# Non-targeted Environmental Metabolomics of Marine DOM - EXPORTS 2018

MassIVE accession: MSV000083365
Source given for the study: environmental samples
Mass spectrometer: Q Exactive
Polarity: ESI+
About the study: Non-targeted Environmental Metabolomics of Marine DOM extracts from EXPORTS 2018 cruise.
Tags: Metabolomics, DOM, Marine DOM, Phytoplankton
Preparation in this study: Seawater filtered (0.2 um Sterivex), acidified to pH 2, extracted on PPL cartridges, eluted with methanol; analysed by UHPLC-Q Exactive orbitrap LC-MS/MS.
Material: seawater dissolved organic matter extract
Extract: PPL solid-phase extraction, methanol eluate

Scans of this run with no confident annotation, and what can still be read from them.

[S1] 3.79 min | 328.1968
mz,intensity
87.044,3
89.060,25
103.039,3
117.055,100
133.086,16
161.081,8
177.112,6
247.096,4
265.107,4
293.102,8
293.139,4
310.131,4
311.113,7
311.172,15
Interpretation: [M+NH4]+ of C13H26O8; a weak lead is COC(=O)COCCOCCOCCOCCOCCO or something close to it. (p = 0.52).
Peaks:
89.060: C4H9O2+
117.055: C5H9O3+
133.086: C6H13O3+
161.081: C7H13O4+
177.112: C8H17O4+
Candidates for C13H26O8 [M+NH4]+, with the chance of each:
COC(=O)COCCOCCOCCOCCOCCO 24%
other 76%

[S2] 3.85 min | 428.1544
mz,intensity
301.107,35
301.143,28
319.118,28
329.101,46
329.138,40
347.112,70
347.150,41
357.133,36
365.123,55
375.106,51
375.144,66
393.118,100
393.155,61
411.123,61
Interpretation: Ion C19H26NO10+, likely [M+NH4]+ of C19H22O10; structure open. (p = 0.89).
Peaks:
301.107: C17H17O5+
301.143: C18H21O4+
319.118: C17H19O6+
329.101: C18H17O6+ (CH9NO4 lost)
347.112: C18H19O7+ (CH7NO3 lost)
365.123: C18H21O8+ (CH5NO2 lost)
375.106: C19H19O8+ (2 H2O + NH3 lost)
393.118: C19H21O9+ (H2O + NH3 lost)

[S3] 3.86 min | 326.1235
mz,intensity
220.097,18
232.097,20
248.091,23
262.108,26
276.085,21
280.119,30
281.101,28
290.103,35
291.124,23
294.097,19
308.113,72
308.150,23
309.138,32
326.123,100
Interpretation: Ion C15H20NO7+, likely [M+H]+ of C15H19NO7; structure open. (p = 0.70).
Peaks:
220.097: C12H14NO3+
232.097: C13H14NO3+ (C2H6O4 lost)
248.091: C13H14NO4+ (C2H6O3 lost)
262.108: C14H16NO4+ (CH2O2 + H2O lost)
280.119: C14H18NO5+ (CH2O2 lost)
290.103: C15H16NO5+ (2 H2O lost)
294.097: C14H16NO6+ (CH4O lost)
308.113: C15H18NO6+ (H2O lost)
326.123: C15H20NO7+ (precursor)

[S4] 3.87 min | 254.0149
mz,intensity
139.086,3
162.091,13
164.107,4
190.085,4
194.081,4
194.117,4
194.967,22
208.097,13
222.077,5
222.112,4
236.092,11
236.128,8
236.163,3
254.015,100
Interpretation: Unassigned.

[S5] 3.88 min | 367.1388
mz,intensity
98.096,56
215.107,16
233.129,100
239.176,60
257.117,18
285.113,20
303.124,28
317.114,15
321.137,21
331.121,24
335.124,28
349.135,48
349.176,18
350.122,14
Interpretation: The ion is C18H23O8+. This scan alone may not settle the call.

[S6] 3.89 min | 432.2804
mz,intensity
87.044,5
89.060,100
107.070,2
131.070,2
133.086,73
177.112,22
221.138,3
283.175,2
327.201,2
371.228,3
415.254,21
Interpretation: [M+NH4]+ of C18H38O10, probably Nonaethylene glycol, OCCOCCOCCOCCOCCOCCOCCOCCOCCO. (p = 0.88).
Peaks:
87.044: C4H7O2+
89.060: C4H9O2+
133.086: C6H13O3+
177.112: C8H17O4+
415.254: C18H39O10+ (NH3 lost)
Candidates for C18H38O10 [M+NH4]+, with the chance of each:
Nonaethylene glycol, OCCOCCOCCOCCOCCOCCOCCOCCOCCO 88%
other 12%

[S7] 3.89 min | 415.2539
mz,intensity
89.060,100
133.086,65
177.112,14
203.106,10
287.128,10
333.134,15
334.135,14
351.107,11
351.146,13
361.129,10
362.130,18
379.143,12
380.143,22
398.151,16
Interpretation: [M+H]+ of C18H38O10, probably Nonaethylene glycol, OCCOCCOCCOCCOCCOCCOCCOCCOCCO. (p = 0.83).
Peaks:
89.060: C4H9O2+
133.086: C6H13O3+
177.112: C8H17O4+
203.106: C13H15O2+
Candidates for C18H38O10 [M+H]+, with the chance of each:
Nonaethylene glycol, OCCOCCOCCOCCOCCOCCOCCOCCOCCO 83%
other 17%

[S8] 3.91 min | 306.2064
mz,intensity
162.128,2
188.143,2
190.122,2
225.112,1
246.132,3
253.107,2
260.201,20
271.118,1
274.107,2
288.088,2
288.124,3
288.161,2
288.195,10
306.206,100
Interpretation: Ion C18H28NO3+, likely [M+H]+ of C18H27NO3; structure open. (p = 0.84).
Peaks:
162.128: C11H16N+
188.143: C13H18N+
190.122: C12H16NO+
260.201: C17H26NO+ (CH2O2 lost)
288.195: C18H26NO2+ (H2O lost)
306.206: C18H28NO3+ (precursor)

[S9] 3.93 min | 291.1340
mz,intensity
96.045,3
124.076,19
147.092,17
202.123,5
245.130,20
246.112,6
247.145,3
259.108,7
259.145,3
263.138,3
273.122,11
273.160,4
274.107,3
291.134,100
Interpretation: The ion is C15H19N2O4+. (p = 0.99).
Peaks:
96.045: C5H6NO+
124.076: C7H10NO+
147.092: C9H11N2+
202.123: C13H16NO+ (C2H3NO3 lost)
246.112: C14H16NO3+ (CH3NO lost)
247.145: C14H19N2O2+ (CO2 lost)
259.108: C14H15N2O3+ (CH4O lost)
263.138: C14H19N2O3+ (CO lost)
274.107: C15H16NO4+ (NH3 lost)
291.134: C15H19N2O4+ (precursor)

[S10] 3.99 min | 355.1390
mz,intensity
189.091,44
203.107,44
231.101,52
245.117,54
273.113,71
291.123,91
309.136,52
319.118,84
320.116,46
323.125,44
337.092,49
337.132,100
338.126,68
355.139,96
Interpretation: Ion C17H23O8+, likely [M+H]+ of C17H22O8; structure open. (p = 0.93).
Peaks:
189.091: C12H13O2+
203.107: C13H15O2+
231.101: C14H15O3+
245.117: C15H17O3+
273.113: C16H17O4+ (CH6O4 lost)
291.123: C16H19O5+ (CH2O2 + H2O lost)
319.118: C17H19O6+ (2 H2O lost)
355.139: C17H23O8+ (precursor)

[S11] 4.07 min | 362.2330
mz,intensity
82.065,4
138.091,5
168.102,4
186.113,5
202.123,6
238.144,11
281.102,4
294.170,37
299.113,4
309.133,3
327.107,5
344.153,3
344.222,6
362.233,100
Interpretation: Ion C21H32NO4+, likely [M+H]+ of C21H31NO4; structure open. (p = 0.80).
Peaks:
82.065: C5H8N+
138.091: C8H12NO+
168.102: C9H14NO2+
186.113: C9H16NO3+
202.123: C13H16NO+
238.144: C13H20NO3+
294.170: C16H24NO4+ (C5H8 lost)
344.222: C21H30NO3+ (H2O lost)
362.233: C21H32NO4+ (precursor)

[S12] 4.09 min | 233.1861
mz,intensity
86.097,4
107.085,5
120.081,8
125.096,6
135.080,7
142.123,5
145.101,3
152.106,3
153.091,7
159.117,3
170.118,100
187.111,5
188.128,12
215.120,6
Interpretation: Ion C11H25N2O3+, likely [M+NH4]+ of C11H21NO3; structure open. (p = 0.84).
Peaks:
107.085: C8H11+
120.081: C8H10N+
125.096: C8H13O+
142.123: C8H16NO+ (C3H9NO2 lost)
170.118: C9H16NO2+ (C2H9NO lost)
188.128: C9H18NO3+ (C2H7N lost)
Candidates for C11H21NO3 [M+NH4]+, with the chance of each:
ethyl 9-amino-9-oxononanoate, CCOC(=O)CCCCCCCC(N)=O 11%
other 89%

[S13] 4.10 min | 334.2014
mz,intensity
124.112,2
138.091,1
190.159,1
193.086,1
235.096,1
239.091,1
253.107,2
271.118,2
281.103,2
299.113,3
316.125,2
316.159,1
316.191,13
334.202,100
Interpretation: Ion C19H28NO4+, likely [M+H]+ of C19H27NO4; structure open. (p = 0.76).
Peaks:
124.112: C8H14N+
138.091: C8H12NO+
190.159: C13H20N+
193.086: C11H13O3+
235.096: C13H15O4+ (C6H13N lost)
316.191: C19H26NO3+ (H2O lost)
334.202: C19H28NO4+ (precursor)
Candidates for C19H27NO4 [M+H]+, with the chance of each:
Drotebanol, COc1ccc2c(c1OC)C13CCN(C)C(C2)C1(O)CCC(O)C3 9%
C=C1CC(O)C2C(OC(=O)C2N2CCCCC2)C2C(C)C(=O)CC12 4%
other 87%

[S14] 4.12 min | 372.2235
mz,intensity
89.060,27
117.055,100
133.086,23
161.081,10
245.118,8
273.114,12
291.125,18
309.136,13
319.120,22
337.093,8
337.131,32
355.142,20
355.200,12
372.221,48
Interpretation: Tentatively COC(=O)COCCOCCOCCOCCOCCOCCO (C15H30O9, [M+NH4]+). This scan alone may not settle the call. (p = 0.64).
Peaks:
89.060: C4H9O2+
117.055: C5H9O3+
133.086: C6H13O3+
161.081: C7H13O4+
372.221: C15H34NO9+ (precursor)
Candidates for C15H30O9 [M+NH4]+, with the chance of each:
COC(=O)COCCOCCOCCOCCOCCOCCO 64%
O=C(O)CCOCCOCCOCCOCCOCCOCCO 4%
other 32%

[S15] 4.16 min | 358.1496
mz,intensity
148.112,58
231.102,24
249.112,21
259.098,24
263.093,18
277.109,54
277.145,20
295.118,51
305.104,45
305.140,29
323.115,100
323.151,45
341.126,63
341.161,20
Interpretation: The ion is C16H24NO8+. This scan alone may not settle the call.

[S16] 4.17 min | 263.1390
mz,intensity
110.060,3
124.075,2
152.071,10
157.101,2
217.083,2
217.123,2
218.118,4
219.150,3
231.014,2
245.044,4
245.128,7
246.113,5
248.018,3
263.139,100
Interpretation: Best ion formula, uncertain: C14H19N2O3+. This scan alone may not settle the call. (p = 0.80).
Peaks:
110.060: C6H8NO+
124.075: C7H10NO+
152.071: C8H10NO2+
157.101: C12H13+
218.118: C13H16NO2+ (CH3NO lost)
219.150: C13H19N2O+ (CO2 lost)
245.128: C14H17N2O2+ (H2O lost)
246.113: C14H16NO3+ (NH3 lost)
263.139: C14H19N2O3+ (precursor)

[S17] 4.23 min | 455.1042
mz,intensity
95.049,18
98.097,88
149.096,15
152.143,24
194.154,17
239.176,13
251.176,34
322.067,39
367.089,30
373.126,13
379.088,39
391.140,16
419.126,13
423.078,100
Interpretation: Precursor loses CH4O to 423.078, HCl to 419.126. Small ions: 152.143 C10H18N+, 149.096 C10H13O+, 98.097 C6H12N+, 95.049 C6H7O+. Tentative formulas, best first: C20H24ClN2O6S+ 0.16.

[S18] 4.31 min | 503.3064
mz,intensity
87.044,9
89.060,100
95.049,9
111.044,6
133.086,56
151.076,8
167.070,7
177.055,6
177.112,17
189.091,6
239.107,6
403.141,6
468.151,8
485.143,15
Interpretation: [M+H]+ of C22H46O12, probably undecaethylene glycol, OCCOCCOCCOCCOCCOCCOCCOCCOCCOCCOCCO. (p = 0.75).
Peaks:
87.044: C4H7O2+
89.060: C4H9O2+
95.049: C6H7O+
111.044: C6H7O2+
133.086: C6H13O3+
151.076: C9H11O2+
167.070: C9H11O3+
177.055: C10H9O3+
177.112: C8H17O4+
189.091: C12H13O2+
239.107: C16H15O2+
Candidates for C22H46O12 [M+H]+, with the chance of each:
undecaethylene glycol, OCCOCCOCCOCCOCCOCCOCCOCCOCCOCCOCCO 75%
other 25%

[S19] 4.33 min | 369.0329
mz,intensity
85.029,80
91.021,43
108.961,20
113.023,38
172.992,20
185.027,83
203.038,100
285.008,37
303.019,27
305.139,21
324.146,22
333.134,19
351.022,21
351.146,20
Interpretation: Precursor loses H2O to 351.022. Small ions: 113.023 C5H5O3+, 85.029 C4H5O2+.

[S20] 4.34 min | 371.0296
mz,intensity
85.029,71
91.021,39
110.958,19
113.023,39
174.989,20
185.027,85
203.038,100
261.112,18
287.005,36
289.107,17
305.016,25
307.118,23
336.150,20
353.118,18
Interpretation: Small ions: 113.023 C5H5O3+, 85.029 C4H5O2+. Tentative formulas, best first: C12H11N4O8S+ 0.19.

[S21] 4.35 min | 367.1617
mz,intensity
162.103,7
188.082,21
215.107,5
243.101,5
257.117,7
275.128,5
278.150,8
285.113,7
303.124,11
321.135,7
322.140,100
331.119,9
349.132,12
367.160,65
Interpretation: Best ion formula, uncertain: C16H23N4O6+. This scan alone may not settle the call. (p = 0.74).
Peaks:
162.103: C9H12N3+
188.082: C10H10N3O+
215.107: C14H15O2+
278.150: C14H20N3O3+ (C2H3NO3 lost)
322.140: C15H20N3O5+ (CH3NO lost)
367.160: C16H23N4O6+ (precursor)

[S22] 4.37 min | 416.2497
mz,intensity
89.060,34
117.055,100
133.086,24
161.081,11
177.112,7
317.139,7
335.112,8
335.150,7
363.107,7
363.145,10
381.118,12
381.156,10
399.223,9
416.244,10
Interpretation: [M+NH4]+ of C17H34O10; a weak lead is COC(=O)COCCOCCOCCOCCOCCOCCOCCO or something close to it. Likely class: Carboxylic acids and derivatives. (p = 0.52).
Peaks:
89.060: C4H9O2+
117.055: C5H9O3+
133.086: C6H13O3+
161.081: C7H13O4+
177.112: C8H17O4+
399.223: C17H35O10+ (NH3 lost)
Candidates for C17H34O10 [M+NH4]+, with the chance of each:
COC(=O)COCCOCCOCCOCCOCCOCCOCCO 38%
other 62%

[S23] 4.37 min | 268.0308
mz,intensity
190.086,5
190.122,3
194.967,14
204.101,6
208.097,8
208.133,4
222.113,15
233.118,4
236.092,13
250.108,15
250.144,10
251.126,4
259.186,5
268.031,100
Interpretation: Not annotated.

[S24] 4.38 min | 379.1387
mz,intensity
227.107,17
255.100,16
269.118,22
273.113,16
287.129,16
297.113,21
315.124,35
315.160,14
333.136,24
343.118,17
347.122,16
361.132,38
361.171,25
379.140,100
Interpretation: The ion is C19H23O8+. (p = 0.94).
Peaks:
227.107: C15H15O2+
269.118: C17H17O3+
273.113: C16H17O4+
287.129: C17H19O4+ (C2H4O4 lost)
297.113: C18H17O4+ (CH6O4 lost)
315.124: C18H19O5+ (CH2O2 + H2O lost)
343.118: C19H19O6+ (2 H2O lost)
379.140: C19H23O8+ (precursor)

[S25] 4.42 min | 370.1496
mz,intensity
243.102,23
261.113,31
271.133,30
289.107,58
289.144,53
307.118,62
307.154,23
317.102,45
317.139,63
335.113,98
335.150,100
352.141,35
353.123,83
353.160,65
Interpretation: Ion C17H24NO8+, likely [M+NH4]+ of C17H20O8; structure open. (p = 0.87).
Peaks:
243.102: C15H15O3+
261.113: C15H17O4+
289.107: C16H17O5+ (CH7NO3 lost)
307.118: C16H19O6+ (CH5NO2 lost)
317.102: C17H17O6+ (2 H2O + NH3 lost)
335.113: C17H19O7+ (H2O + NH3 lost)
353.123: C17H21O8+ (NH3 lost)

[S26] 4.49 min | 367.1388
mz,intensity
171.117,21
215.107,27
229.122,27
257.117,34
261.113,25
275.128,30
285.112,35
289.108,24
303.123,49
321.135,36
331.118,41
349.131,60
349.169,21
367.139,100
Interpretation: Ion C18H23O8+, likely [M+H]+ of C18H22O8; structure open. (p = 0.89).
Peaks:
171.117: C13H15+
215.107: C14H15O2+
229.122: C15H17O2+
257.117: C16H17O3+
261.113: C15H17O4+
275.128: C16H19O4+ (C2H4O4 lost)
285.112: C17H17O4+ (CH6O4 lost)
289.108: C16H17O5+ (C2H6O3 lost)
303.123: C17H19O5+ (CH2O2 + H2O lost)
331.118: C18H19O6+ (2 H2O lost)
367.139: C18H23O8+ (precursor)

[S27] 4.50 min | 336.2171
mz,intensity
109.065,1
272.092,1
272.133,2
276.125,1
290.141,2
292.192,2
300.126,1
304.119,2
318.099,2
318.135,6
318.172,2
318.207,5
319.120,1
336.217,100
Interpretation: Best ion formula, uncertain: C19H30NO4+.

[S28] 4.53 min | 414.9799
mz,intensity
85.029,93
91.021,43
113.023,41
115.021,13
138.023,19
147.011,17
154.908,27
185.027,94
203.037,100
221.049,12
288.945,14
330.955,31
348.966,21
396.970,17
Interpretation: Precursor loses H2O to 396.970. Small ions: 113.023 C5H5O3+, 85.029 C4H5O2+.

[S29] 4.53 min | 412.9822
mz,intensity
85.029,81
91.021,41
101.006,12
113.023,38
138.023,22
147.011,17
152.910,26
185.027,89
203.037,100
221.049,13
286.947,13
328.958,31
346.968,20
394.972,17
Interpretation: Likely metal adduct ion. (p = 0.55)
